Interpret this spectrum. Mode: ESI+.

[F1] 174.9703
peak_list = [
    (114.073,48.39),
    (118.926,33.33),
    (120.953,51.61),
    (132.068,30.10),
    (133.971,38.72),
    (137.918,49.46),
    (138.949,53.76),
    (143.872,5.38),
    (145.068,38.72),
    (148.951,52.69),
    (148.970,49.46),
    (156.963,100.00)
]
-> Reads as inorganic or metal-containing ion. A better scan would help confirm this. Retention 0.7 min.

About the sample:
MS platform: maXis
Sample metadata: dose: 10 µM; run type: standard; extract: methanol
Dataset: NIH Pharmacologically Active Library
